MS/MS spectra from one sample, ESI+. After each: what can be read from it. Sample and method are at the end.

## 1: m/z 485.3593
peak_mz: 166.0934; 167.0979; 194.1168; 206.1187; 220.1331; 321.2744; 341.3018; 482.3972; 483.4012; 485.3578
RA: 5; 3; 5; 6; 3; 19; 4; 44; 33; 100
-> Tentative composition C29H50NaO4+. This ion alone may not settle the call. Eluted at 5.5 min.

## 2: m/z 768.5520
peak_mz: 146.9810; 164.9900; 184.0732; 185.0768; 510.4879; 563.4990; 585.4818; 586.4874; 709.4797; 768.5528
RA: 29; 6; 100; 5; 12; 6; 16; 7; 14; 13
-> Tentative composition C43H79NO8P+. Eluted at 5.7 min.
Peaks:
768.5528 C43H79NO8P+ precursor
709.4797 C40H70O8P+ loss of C3H9N
563.4990 C36H67O4+
510.4879 C32H64NO3+
184.0732 C5H15NO4P+

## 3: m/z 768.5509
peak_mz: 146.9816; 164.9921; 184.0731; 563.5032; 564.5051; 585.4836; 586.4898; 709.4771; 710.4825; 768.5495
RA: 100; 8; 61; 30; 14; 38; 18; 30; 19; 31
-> Tentative composition C43H79NO8P+. Class: Glycerophospholipids. Confidence 0.52. Eluted at 6.0 min.
Peaks:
768.5495 C43H79NO8P+ precursor
710.4825 C40H71O8P+•
709.4771 C40H70O8P+ loss of C3H9N
585.4836 C38H65O4+
184.0731 C5H15NO4P+

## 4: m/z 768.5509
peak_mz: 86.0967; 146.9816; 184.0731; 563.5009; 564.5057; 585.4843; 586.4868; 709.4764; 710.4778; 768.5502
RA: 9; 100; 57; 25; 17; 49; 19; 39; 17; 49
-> Tentative composition C43H79NO8P+. Class: Glycerophospholipids. Confidence 0.52. Eluted at 6.0 min.
Peaks:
768.5502 C43H79NO8P+ precursor
709.4764 C40H70O8P+ loss of C3H9N
585.4843 C38H65O4+
563.5009 C36H67O4+
184.0731 C5H15NO4P+
86.0967 C5H12N+

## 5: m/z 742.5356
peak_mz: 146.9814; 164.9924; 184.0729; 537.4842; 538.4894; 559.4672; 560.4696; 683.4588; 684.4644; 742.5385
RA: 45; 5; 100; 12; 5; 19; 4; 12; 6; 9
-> Tentative composition C39H78NNaO8P+. Confidence 0.82. Eluted at 6.1 min.
Peaks:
742.5385 C39H78NNaO8P+ precursor
683.4588 C36H69NaO8P+ loss of C3H9N
559.4672 C34H64NaO4+
164.9924 C2H7NaO5P+
146.9814 C2H5NaO4P+

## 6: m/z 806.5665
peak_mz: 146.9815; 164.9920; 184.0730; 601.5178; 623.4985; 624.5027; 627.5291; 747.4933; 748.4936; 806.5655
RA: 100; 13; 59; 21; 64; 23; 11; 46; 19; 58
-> The ion is C46H81NO8P+. Class: Glycerophospholipids. Confidence 0.95. Eluted at 6.1 min.
Peaks:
806.5655 C46H81NO8P+ precursor
747.4933 C43H72O8P+ loss of C3H9N
601.5178 C39H69O4+
184.0730 C5H15NO4P+

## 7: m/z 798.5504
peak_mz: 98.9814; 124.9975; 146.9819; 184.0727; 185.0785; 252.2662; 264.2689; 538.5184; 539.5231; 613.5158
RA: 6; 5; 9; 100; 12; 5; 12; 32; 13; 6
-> A weak lead: PI-Cer 34:0;O3, C40H80NO12P, [M+H]+. This scan alone may not settle the call. Confidence 0.67. Eluted at 6.5 min.
Peaks:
538.5184 C34H68NO3+
184.0727 C5H15NO4P+

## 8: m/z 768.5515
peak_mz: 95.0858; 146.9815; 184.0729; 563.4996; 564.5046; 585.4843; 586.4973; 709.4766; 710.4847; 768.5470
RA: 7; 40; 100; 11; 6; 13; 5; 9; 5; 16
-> Tentative composition C43H79NO8P+. Class: Glycerophospholipids. Confidence 0.52. Eluted at 6.6 min.
Peaks:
768.5470 C43H79NO8P+ precursor
709.4766 C40H70O8P+ loss of C3H9N
586.4973 C41H64NO+
585.4843 C38H65O4+
563.4996 C36H67O4+
184.0729 C5H15NO4P+
95.0858 C7H11+

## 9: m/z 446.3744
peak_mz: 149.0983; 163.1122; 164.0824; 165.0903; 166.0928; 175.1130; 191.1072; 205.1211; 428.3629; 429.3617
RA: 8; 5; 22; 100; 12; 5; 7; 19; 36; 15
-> Tentative formulas, best first: C25H53NO3P+, score 0.36; C27H48N3O2+, score 0.14. Mass differences fit H2O to 428.3629. Eluted at 6.6 min.

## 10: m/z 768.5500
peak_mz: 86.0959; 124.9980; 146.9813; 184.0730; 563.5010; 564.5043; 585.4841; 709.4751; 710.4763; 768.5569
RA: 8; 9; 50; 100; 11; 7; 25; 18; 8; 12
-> Tentative composition C43H79NO8P+. Class: Glycerophospholipids. Confidence 0.52. Eluted at 6.6 min.
Peaks:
768.5569 C43H79NO8P+ precursor
709.4751 C40H70O8P+ loss of C3H9N
585.4841 C38H65O4+
563.5010 C36H67O4+
184.0730 C5H15NO4P+
86.0959 C5H12N+

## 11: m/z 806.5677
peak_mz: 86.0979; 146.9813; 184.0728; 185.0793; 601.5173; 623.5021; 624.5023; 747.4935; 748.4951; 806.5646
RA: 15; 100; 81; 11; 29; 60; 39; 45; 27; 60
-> Likely the lipid PC 36:3 (C44H82NO8P, [M+Na]+). Confidence 0.79. Eluted at 6.7 min.
Peaks:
806.5646 C44H82NNaO8P+ precursor
748.4951 C41H74NaO8P+•
623.5021 C41H67O4+
601.5173 C39H69O4+
185.0793 C9H13O4+
146.9813 C2H5NaO4P+

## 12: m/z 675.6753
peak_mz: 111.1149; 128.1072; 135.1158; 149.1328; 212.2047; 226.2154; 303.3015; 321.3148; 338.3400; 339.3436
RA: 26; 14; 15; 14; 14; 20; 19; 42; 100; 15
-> A weak lead: FA 22:1 amide, C22H43NO, [2M+H]+. This ion alone may not settle the call. Confidence 0.78. Eluted at 6.9 min.
Peaks:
338.3400 C22H44NO+
321.3148 C22H41O+
226.2154 C14H28NO+
149.1328 C11H17+
135.1158 C10H15+
128.1072 C7H14NO+

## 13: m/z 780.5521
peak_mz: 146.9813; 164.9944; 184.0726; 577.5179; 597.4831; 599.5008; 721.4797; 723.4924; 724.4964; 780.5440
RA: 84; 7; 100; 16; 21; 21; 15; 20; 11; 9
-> Tentative composition C42H80NNaO8P+. Confidence 0.62. Eluted at 6.9 min.
Peaks:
780.5440 C42H80NNaO8P+ precursor
723.4924 C39H73NaO8P+ loss of C3H7N
577.5179 C37H69O4+
146.9813 C2H5NaO4P+

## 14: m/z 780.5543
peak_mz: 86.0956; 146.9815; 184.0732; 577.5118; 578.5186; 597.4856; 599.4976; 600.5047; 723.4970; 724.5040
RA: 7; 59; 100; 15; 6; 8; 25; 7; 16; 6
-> Lipid PC 36:5 (C44H78NO8P, [M+H]+); chains and positions are not fixed. Eluted at 7.0 min.

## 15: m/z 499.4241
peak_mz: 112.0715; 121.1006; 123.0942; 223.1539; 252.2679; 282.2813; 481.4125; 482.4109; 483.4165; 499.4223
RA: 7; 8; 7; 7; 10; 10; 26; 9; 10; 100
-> Tentative composition C32H55N2O2+. Eluted at 7.0 min.

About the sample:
Source: Mus musculus
Instrument: impact
Genotype: ApoE knockout
Material: feces
Study: ApoE-Knockout Mice Hypoxia Antibiotics
Tags: Fecal, Mouse, Hypoxia
